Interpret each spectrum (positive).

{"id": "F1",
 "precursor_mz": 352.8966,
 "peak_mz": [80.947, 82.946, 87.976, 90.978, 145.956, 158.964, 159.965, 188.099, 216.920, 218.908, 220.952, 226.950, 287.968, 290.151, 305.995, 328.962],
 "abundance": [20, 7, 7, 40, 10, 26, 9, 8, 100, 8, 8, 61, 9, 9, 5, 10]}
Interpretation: Likely inorganic or metal-containing ion. RT 815 s.

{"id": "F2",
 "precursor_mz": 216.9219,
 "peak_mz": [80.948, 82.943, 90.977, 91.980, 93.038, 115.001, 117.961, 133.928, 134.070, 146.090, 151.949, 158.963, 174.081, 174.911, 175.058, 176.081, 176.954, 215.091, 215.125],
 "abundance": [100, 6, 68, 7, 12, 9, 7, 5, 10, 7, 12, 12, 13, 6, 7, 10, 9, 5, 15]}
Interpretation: Likely inorganic or metal-containing ion. RT 818 s.

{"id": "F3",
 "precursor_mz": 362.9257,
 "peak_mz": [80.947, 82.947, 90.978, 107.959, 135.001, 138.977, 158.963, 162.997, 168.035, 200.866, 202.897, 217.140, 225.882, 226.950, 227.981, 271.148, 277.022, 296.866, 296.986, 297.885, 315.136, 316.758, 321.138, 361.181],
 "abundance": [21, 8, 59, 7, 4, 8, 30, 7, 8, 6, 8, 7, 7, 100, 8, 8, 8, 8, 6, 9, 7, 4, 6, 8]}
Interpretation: Likely inorganic or metal-containing ion. This scan alone may not settle the call. RT 822 s.

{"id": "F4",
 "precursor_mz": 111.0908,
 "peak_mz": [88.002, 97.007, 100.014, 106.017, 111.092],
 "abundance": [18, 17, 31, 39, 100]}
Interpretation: Ion formula probably C6H11N2+. This scan alone may not settle the call. RT 822 s.

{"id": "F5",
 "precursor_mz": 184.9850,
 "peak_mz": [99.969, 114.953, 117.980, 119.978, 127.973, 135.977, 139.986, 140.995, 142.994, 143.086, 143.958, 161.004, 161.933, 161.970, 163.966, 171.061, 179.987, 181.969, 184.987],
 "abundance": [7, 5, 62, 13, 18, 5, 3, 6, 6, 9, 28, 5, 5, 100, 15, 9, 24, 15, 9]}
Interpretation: Likely inorganic or metal-containing ion. RT 823 s.

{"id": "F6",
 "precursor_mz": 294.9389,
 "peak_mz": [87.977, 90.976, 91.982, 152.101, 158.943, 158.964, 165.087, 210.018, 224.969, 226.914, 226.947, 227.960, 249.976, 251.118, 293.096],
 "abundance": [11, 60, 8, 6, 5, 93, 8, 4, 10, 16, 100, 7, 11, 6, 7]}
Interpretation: Probably not a sample metabolite as such: salt cluster ion, C4O4F6Na3+. RT 833 s.

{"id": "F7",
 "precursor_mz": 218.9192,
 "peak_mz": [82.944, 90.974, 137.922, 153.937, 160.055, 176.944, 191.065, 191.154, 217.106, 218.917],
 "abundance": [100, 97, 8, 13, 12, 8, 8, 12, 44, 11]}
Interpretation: Likely inorganic or metal-containing ion. This scan alone may not settle the call. RT 834 s.

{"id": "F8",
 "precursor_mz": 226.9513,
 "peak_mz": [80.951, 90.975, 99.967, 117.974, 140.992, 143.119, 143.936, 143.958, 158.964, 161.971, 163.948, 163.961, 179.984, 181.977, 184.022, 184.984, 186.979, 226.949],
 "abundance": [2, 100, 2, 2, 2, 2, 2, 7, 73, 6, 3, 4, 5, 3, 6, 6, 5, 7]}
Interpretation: Likely inorganic or metal-containing ion. RT 836 s.

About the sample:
MS platform: maXis
Run type: pooled QC
Title: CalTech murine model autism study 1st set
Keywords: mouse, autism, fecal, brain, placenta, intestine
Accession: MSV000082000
